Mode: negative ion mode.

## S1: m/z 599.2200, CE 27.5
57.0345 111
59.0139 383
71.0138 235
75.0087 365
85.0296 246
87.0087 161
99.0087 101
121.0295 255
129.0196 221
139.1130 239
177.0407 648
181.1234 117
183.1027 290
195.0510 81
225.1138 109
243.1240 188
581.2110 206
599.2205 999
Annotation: Precursor loses H2O to 581.2110. Ranked ion formulas (unconfirmed): C25H35N4O13- (100% of fragment height). Top candidate: [M-H]- of C25H36N4O13. If C25H35N4O13-: assigned ions: 581.2110 C25H33N4O12-, 243.1240 C12H19O5-, 225.1138 C12H17O4-, 195.0510 C6H11O7-, 183.1027 C10H15O3-, 181.1234 C11H17O2-, 177.0407 C6H9O6-, 139.1130 C9H15O-, 129.0196 C5H5O4-, 121.0295 C7H5O2-, 99.0087 C4H3O3-, 87.0087 C3H3O3-, 85.0296 C4H5O2-, 75.0087 C2H3O3-, 71.0138 C3H3O2-, 59.0139 C2H3O2-, 57.0345 C3H5O-.

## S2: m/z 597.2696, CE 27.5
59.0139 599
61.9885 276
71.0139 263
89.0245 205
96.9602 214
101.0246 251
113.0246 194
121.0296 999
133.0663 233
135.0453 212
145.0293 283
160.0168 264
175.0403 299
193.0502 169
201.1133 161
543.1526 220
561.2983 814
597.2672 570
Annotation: Low-mass fragments fit 113.0246 C5H5O3-, 101.0246 C4H5O3-, 89.0245 C3H5O3-, 71.0139 C3H3O2-, 59.0139 C2H3O2-.

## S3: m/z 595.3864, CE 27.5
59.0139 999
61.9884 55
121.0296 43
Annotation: Low-mass fragments fit 59.0139 C2H3O2-. Ranked ion formulas (unconfirmed): C34H51N4O5- (100% of fragment height).

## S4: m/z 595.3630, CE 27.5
453.3383 111 C30H45O3-
513.3596 999 C32H49O5-
595.3621 544 precursor
Annotation: Tentative composition C36H51O7-. Confidence 0.74.

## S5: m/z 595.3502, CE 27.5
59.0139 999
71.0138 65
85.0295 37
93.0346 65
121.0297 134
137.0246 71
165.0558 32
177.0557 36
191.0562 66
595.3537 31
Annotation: Low-mass fragments fit 93.0346 C6H5O-, 71.0138 C3H3O2-, 59.0139 C2H3O2-. Ranked ion formulas (unconfirmed): C32H51O10- (94% of fragment height).

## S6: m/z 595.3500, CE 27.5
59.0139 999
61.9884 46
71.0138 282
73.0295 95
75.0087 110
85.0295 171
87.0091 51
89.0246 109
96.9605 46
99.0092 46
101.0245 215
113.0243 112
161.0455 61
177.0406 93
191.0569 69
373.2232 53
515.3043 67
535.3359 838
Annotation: Low-mass fragments fit 113.0243 C5H5O3-, 101.0245 C4H5O3-, 89.0246 C3H5O3-, 87.0091 C3H3O3-, 85.0295 C4H5O2-, 75.0087 C2H3O3-, 73.0295 C3H5O2-, 71.0138 C3H3O2-, 59.0139 C2H3O2-.

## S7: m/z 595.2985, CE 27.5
55.0190 74 C3H3O-
57.0345 62 C3H5O-
59.0139 999 C2H3O2-
71.0138 490 C3H3O2-
73.0295 192 C3H5O2-
75.0088 93 C2H3O3-
83.0139 82 C4H3O2-
85.0295 275 C4H5O2-
89.0244 180 C3H5O3-
99.0087 65 C4H3O3-
101.0245 407 C4H5O3-
113.0246 207 C5H5O3-
161.0457 144 C6H9O5-
177.0407 67 C6H9O6-
373.2237 166 C19H33O7-
515.3020 74
535.2712 557
535.3297 821
Annotation: Tentative composition C27H47O14-. Confidence 0.68.

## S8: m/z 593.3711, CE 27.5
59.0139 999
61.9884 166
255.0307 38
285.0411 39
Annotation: Low-mass fragments fit 59.0139 C2H3O2-. Ranked ion formulas (unconfirmed): C34H49N4O5- (94% of fragment height).

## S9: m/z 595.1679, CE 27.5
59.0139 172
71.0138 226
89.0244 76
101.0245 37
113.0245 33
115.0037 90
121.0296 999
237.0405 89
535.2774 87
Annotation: Ranked ion formulas (unconfirmed): C27H31O15- (92% of fragment height). Top candidate: [M-H]- of C27H32O15. If C27H31O15-: fragment formulas: 237.0405 C11H9O6-, 121.0296 C7H5O2-, 115.0037 C4H3O4-, 89.0244 C3H5O3-, 71.0138 C3H3O2-, 59.0139 C2H3O2-.

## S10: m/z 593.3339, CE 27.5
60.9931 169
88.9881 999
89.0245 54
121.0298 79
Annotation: Low-mass fragments fit 89.0245 C3H5O3-. Ranked ion formulas (unconfirmed): C33H45N4O6- (100% of fragment height).

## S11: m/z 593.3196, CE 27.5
59.0139 999 C2H3O2-
61.9883 86
71.0138 466 C3H3O2-
73.0294 150 C3H5O2-
85.0295 130 C4H5O2-
89.0245 486 C3H5O3-
99.0090 170 C4H3O3-
101.0245 267 C4H5O3-
113.0244 158 C5H5O3-
121.0297 90 C7H5O2-
149.0457 95 C5H9O5-
191.0564 88 C7H11O6-
227.0356 108 C13H7O4-
255.0300 136
284.0335 128 C15H8O6-•
285.0397 116 C15H9O6-
401.2547 115 C21H37O7-
533.2946 778
Annotation: Likely formula C26H46O11 ([M+CH3COO]-, ion C28H49O13-). Confidence 0.76.
Possible structures for C26H46O11 [M+CH3COO]- (probability): CC1(O)CCCC2(C)CCC(C(C)(C)OC3OC(COC4OCC(O)(CO)C4O)C(O)C(O)C3O)CC12, p=0.07; CC(C)(O)C1CCC2(C)CCCC(C)(OC3OC(COC4OCC(O)C(O)C4O)C(O)C(O)C3O)C2C1 (in silico), p=0.03; something else, p=0.90

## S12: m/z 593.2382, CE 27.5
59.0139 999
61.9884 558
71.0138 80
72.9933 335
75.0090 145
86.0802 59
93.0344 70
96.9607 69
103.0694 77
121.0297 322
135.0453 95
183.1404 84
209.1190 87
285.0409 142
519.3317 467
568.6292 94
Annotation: Low-mass fragments fit 93.0344 C6H5O-, 75.0090 C2H3O3-, 72.9933 C2HO3-, 71.0138 C3H3O2-, 59.0139 C2H3O2-.

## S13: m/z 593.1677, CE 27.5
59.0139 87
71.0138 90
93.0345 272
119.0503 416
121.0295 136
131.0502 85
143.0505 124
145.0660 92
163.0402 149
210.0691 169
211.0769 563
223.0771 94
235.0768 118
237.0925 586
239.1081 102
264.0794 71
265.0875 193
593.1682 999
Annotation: Low-mass fragments fit 93.0345 C6H5O-, 71.0138 C3H3O2-, 59.0139 C2H3O2-. Ranked ion formulas (unconfirmed): C31H29O12- (100% of fragment height).

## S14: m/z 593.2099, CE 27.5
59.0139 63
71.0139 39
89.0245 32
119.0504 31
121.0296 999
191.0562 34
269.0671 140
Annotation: Ranked ion formulas (unconfirmed): C25H37O16- (97% of fragment height). If C25H37O16-: peaks explained: 269.0671 C12H13O7-, 121.0296 C7H5O2-, 59.0139 C2H3O2-.

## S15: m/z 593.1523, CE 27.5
163.0040 35
185.0608 46 C12H9O2-
187.0405 53 C11H7O3-
211.0406 37
213.0561 40 C13H9O3-
227.0355 75 C13H7O4-
229.0510 212 C13H9O4-
255.0304 71
257.0459 104 C14H9O5-
284.0331 53
285.0409 999 C15H9O6-
593.1528 232 precursor
Annotation: Tentatively kaempferol-3-O-rutinoside, CC1OC(OCC2OC(Oc3c(-c4ccc(O)cc4)oc4cc(O)cc(O)c4c3=O)C(O)C(O)C2O)C(O)C(O)C1O or a related isomer (C27H30O15, [M-H]-). Confidence 0.64.
Possible structures for C27H30O15 [M-H]- (probability): kaempferol-3-O-rutinoside, CC1OC(OCC2OC(Oc3c(-c4ccc(O)cc4)oc4cc(O)cc(O)c4c3=O)C(O)C(O)C2O)C(O)C(O)C1O, p=0.64; Kaempferol-3-O-glucoside-3''-rhamnoside, CC1OC(OC2C(O)C(CO)OC(Oc3c(-c4ccc(O)cc4)oc4cc(O)cc(O)c4c3=O)C2O)C(O)C(O)C1O, p=0.03; Kaempferol-7-O-neohesperidoside, CC1OC(OC2C(Oc3c(-c4ccc(O)cc4)oc4cc(O)cc(O)c4c3=O)OC(CO)C(O)C2O)C(O)C(O)C1O, p=0.03; something else, p=0.30

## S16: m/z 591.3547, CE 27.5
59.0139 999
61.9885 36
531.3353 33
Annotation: Low-mass fragments fit 59.0139 C2H3O2-. Ranked ion formulas (unconfirmed): C34H47N4O5- (88% of fragment height).

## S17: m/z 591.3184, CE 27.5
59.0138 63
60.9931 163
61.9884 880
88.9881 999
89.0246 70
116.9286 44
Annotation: Low-mass fragments fit 89.0246 C3H5O3-, 59.0138 C2H3O2-. Ranked ion formulas (unconfirmed): C33H43N4O6- (88% of fragment height).

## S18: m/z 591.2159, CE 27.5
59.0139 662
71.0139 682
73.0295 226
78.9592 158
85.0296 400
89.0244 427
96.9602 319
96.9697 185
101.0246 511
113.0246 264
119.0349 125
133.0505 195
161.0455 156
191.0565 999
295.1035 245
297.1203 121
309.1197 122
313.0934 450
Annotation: Low-mass fragments fit 113.0246 C5H5O3-, 101.0246 C4H5O3-, 89.0244 C3H5O3-, 85.0296 C4H5O2-, 73.0295 C3H5O2-, 71.0139 C3H3O2-, 59.0139 C2H3O2-.

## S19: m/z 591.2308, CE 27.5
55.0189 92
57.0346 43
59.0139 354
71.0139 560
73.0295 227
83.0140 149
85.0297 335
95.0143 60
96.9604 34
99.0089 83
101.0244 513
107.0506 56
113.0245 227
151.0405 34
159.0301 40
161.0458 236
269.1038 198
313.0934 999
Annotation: Ranked ion formulas (unconfirmed): C26H39O15- (98% of fragment height). If C26H39O15-: main product ions: 313.0934 C14H17O8-, 269.1038 C13H17O6-, 161.0458 C6H9O5-, 159.0301 C6H7O5-, 113.0245 C5H5O3-, 107.0506 C7H7O-, 101.0244 C4H5O3-, 99.0089 C4H3O3-, 95.0143 C5H3O2-, 85.0297 C4H5O2-, 83.0140 C4H3O2-, 73.0295 C3H5O2-, 71.0139 C3H3O2-, 59.0139 C2H3O2-, 57.0346 C3H5O-, 55.0189 C3H3O-.

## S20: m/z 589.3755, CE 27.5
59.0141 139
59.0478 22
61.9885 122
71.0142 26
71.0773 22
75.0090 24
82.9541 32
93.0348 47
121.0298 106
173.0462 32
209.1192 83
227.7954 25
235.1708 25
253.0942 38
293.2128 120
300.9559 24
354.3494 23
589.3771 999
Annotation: Low-mass fragments fit 93.0348 C6H5O-, 75.0090 C2H3O3-, 71.0142 C3H3O2-, 59.0141 C2H3O2-.

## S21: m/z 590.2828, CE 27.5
59.0139 224 C2H3O2-
61.9884 816
71.0139 140 C3H3O2-
72.9930 45 C2HO3-
75.0088 151 C2H3O3-
85.0295 227 C4H5O2-
87.0089 77 C3H3O3-
89.0246 63 C3H5O3-
99.0090 81 C4H3O3-
113.0245 201 C5H5O3-
116.9287 31
249.0620 54 C9H13O8-
277.2177 521 C18H29O2-
527.2871 999
Annotation: Tentative composition C27H44NO13-. Confidence 0.51.

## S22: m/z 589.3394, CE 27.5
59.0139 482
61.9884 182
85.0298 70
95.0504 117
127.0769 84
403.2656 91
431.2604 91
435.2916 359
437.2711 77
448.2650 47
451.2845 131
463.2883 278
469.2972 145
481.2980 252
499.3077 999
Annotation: Low-mass fragments fit 127.0769 C7H11O2-, 95.0504 C6H7O-, 85.0298 C4H5O2-, 59.0139 C2H3O2-. Ranked ion formulas (unconfirmed): C34H45N4O5- (100% of fragment height).

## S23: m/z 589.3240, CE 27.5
59.0138 186 C2H3O2-
71.0138 44 C3H3O2-
89.0244 51 C3H5O3-
101.0244 60 C4H5O3-
113.0247 34
195.1393 108 C12H19O2-
223.1346 64 C13H19O3-
253.0931 258 C9H17O8-
275.2020 73 C18H27O2-
293.2127 999 C18H29O3-
Annotation: A weak lead: MGMG 19:3;O, C28H48O10, [M+HCOO]-. Confidence 0.53.

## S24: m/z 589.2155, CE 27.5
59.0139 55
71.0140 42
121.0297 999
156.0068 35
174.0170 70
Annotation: Low-mass fragments fit 59.0139 C2H3O2-. Ranked ion formulas (unconfirmed): C26H37O15- (100% of fragment height).

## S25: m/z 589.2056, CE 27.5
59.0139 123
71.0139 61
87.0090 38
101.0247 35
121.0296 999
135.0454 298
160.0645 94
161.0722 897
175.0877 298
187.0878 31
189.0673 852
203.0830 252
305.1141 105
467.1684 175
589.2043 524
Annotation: Low-mass fragments fit 71.0139 C3H3O2-, 59.0139 C2H3O2-.

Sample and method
Species named by the depositors: Prunus persica
Acquired on: Q Exactive
Project: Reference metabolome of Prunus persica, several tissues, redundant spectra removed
